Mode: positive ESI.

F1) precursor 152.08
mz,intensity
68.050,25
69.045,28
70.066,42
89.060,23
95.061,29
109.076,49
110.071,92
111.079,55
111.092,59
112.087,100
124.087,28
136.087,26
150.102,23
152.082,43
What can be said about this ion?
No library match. No confident formula. By mass alone: 136.087 C7H10N3+, 124.087 C6H10N3+, 112.087 C5H10N3+, 110.071 C5H8N3+, 109.076 C6H9N2+, 89.060 C4H9O2+, 70.066 C4H8N+, 69.045 C3H5N2+, 68.050 C4H6N+. Elutes at 20.8 min.

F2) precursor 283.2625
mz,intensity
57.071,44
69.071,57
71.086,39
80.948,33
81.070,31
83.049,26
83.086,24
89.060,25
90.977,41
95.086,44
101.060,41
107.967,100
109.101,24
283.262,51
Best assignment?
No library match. No confident formula. By mass alone: 109.101 C8H13+, 101.060 C5H9O2+, 95.086 C7H11+, 89.060 C4H9O2+, 83.086 C6H11+, 83.049 C5H7O+, 81.070 C6H9+, 71.086 C5H11+, 69.071 C5H9+, 57.071 C4H9+. Elutes at 21.0 min.

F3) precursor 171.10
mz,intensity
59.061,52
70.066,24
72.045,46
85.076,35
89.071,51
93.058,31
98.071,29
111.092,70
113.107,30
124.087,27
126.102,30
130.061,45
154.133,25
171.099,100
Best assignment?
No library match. No confident formula. By mass alone: 126.102 C6H12N3+, 124.087 C6H10N3+, 113.107 C6H13N2+, 111.092 C6H11N2+, 98.071 C4H8N3+. Elutes at 21.0 min.

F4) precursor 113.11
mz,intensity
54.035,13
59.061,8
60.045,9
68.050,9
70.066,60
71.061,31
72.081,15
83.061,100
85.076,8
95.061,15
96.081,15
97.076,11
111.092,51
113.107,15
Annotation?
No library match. No confident formula. By mass alone: 54.035 C3H4N+. Elutes at 21.0 min.

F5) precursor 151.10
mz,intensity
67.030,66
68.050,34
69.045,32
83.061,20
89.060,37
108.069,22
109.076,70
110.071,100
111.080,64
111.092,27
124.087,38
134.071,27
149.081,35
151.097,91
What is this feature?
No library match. No confident formula. By mass alone: 83.061 C4H7N2+, 69.045 C3H5N2+, 68.050 C4H6N+, 67.030 C3H3N2+. Elutes at 20.9 min.

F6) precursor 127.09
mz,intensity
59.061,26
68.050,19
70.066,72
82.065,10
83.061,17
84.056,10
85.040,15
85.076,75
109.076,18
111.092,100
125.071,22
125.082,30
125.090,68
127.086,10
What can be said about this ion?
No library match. No confident formula. Elutes at 20.8 min.

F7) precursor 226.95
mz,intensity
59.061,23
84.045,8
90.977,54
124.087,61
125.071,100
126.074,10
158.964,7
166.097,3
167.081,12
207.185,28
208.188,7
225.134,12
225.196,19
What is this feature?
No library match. No confident formula. Elutes at 21.0 min.

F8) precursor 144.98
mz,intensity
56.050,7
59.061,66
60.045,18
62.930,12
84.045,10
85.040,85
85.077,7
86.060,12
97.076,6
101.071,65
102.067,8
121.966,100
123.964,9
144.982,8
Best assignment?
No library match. No confident formula. Elutes at 20.8 min.

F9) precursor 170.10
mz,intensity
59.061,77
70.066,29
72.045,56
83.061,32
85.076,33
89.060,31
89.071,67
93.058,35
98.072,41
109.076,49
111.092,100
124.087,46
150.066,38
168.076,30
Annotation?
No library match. No confident formula. By mass alone: 89.071 C3H9N2O+, 70.066 C4H8N+, 59.061 C2H7N2+. Elutes at 20.9 min.

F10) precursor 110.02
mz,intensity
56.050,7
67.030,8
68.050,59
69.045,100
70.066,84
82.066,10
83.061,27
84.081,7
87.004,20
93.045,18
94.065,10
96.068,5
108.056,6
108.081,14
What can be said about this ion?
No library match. No confident formula. Elutes at 21.0 min.

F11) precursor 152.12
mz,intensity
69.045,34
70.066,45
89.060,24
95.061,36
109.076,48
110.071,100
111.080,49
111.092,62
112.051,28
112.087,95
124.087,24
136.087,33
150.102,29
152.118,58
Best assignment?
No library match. No confident formula. By mass alone: 124.087 C6H10N3+, 112.087 C5H10N3+, 111.092 C6H11N2+, 110.071 C5H8N3+, 109.076 C6H9N2+, 95.061 C5H7N2+, 70.066 C4H8N+, 69.045 C3H5N2+. Elutes at 20.9 min.

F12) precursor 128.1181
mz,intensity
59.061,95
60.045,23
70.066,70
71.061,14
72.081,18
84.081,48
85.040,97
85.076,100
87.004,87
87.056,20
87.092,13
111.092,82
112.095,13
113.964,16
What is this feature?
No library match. No confident formula. By mass alone: 111.092 C6H11N2+, 87.092 C4H11N2+, 85.076 C4H9N2+, 84.081 C5H10N+, 72.081 C4H10N+, 71.061 C3H7N2+, 70.066 C4H8N+, 59.061 C2H7N2+. Elutes at 20.8 min.

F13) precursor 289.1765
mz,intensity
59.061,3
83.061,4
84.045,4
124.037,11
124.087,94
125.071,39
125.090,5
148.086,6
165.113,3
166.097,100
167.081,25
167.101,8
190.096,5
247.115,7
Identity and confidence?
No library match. No confident formula. By mass alone: 124.087 C6H10N3+. Elutes at 20.9 min.

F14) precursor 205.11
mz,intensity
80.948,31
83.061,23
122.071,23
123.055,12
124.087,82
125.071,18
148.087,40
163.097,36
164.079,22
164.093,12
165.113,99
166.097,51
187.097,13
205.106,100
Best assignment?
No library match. No confident formula. By mass alone: 125.071 C6H9N2O+, 124.087 C6H10N3+, 122.071 C6H8N3+, 83.061 C4H7N2+. Elutes at 21.0 min.

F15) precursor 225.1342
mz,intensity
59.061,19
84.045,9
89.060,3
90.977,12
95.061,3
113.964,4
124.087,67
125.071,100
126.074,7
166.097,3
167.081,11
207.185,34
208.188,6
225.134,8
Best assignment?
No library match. No confident formula. By mass alone: 124.087 C6H10N3+, 84.045 C4H6NO+, 59.061 C2H7N2+. Elutes at 20.9 min.

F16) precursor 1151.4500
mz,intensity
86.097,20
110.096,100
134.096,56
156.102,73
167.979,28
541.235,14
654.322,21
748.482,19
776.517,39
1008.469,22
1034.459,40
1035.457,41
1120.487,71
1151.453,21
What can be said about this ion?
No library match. No confident formula. By mass alone: 110.096 C7H12N+, 86.097 C5H12N+. Elutes at 21.0 min.

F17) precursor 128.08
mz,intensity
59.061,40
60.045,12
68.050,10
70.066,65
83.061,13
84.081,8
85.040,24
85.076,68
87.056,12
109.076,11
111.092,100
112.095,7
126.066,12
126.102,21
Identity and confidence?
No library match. No confident formula. By mass alone: 126.066 C5H8N3O+, 60.045 C2H6NO+, 59.061 C2H7N2+. Elutes at 20.8 min.

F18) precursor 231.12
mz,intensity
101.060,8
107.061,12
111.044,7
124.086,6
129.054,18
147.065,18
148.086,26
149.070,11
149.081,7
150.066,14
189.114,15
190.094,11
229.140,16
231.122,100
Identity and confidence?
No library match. No confident formula. By mass alone: 149.081 C6H13O4+, 107.061 C6H7N2+. Elutes at 20.8 min.

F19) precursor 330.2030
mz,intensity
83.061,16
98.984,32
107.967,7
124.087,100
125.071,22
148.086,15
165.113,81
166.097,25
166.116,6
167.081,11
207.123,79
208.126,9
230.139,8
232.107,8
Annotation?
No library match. No confident formula. By mass alone: 124.087 C6H10N3+, 83.061 C4H7N2+. Elutes at 21.0 min.

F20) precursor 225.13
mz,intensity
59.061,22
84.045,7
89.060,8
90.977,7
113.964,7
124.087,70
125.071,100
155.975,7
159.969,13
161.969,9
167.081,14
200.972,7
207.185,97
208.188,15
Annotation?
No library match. No confident formula. Elutes at 20.8 min.

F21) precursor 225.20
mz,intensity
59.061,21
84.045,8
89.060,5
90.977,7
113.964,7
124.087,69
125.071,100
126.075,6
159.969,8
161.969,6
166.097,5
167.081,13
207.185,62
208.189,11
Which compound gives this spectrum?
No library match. No confident formula. Elutes at 20.8 min.

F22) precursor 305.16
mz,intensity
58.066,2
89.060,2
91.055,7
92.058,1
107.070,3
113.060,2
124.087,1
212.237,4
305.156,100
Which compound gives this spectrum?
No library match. No confident formula. By mass alone: 124.087 C6H10N3+, 113.060 C6H9O2+, 107.070 C4H11O3+, 91.055 C7H7+, 89.060 C4H9O2+, 58.066 C3H8N+. Elutes at 20.9 min.

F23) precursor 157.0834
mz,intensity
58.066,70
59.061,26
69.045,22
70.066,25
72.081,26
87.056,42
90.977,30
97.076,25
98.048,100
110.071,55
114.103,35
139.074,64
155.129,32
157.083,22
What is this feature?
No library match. No confident formula. By mass alone: 110.071 C5H8N3+, 97.076 C5H9N2+, 87.056 C3H7N2O+. Elutes at 20.9 min.

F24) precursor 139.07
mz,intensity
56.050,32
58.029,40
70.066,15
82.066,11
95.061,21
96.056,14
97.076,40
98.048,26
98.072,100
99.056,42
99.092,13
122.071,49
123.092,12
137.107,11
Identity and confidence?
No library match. No confident formula. Elutes at 20.8 min.

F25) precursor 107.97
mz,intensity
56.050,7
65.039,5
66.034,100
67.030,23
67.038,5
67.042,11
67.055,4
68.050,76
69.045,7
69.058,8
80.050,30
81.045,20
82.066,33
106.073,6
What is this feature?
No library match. No confident formula. Elutes at 21.0 min.

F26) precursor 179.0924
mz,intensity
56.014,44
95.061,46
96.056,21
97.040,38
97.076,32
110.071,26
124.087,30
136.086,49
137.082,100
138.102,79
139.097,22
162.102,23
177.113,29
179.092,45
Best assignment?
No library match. No confident formula. By mass alone: 124.087 C6H10N3+, 110.071 C5H8N3+, 97.076 C5H9N2+, 97.040 C4H5N2O+, 96.056 C4H6N3+, 95.061 C5H7N2+, 56.014 C2H2NO+. Elutes at 21.0 min.

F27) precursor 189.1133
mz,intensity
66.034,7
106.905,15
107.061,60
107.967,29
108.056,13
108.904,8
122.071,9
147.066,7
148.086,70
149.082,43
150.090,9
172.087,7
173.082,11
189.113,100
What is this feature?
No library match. No confident formula. By mass alone: 172.087 C10H10N3+, 122.071 C6H8N3+, 108.056 C5H6N3+, 107.061 C6H7N2+, 66.034 C4H4N+. Elutes at 21.0 min.

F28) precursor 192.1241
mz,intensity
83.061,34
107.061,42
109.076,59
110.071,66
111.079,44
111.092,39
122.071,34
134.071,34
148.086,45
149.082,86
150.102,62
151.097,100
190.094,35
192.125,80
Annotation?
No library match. No confident formula. By mass alone: 134.071 C7H8N3+, 122.071 C6H8N3+, 111.092 C6H11N2+, 110.071 C5H8N3+, 109.076 C6H9N2+, 107.061 C6H7N2+, 83.061 C4H7N2+. Elutes at 20.7 min.

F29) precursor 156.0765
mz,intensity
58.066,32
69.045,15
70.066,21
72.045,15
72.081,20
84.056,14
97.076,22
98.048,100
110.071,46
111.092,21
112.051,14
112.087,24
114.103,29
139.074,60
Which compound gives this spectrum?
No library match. No confident formula. By mass alone: 112.087 C5H10N3+, 112.051 C4H6N3O+, 110.071 C5H8N3+, 97.076 C5H9N2+, 84.056 C3H6N3+, 72.081 C4H10N+, 72.045 C3H6NO+, 70.066 C4H8N+, 69.045 C3H5N2+, 58.066 C3H8N+. Elutes at 20.8 min.

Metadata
Sample origin: Streptomyces griseoflavus
Instrument: Q Exactive
Preparation in this study: LC-purified hormaomycin analysed on a Q Exactive mass spectrometer.
Strain: W384
Material: hormaomycin (LC purified)
Method: Q Exactive
Run type: standard
Study: hormaomycin (Streptomyces griseoflavus W384)
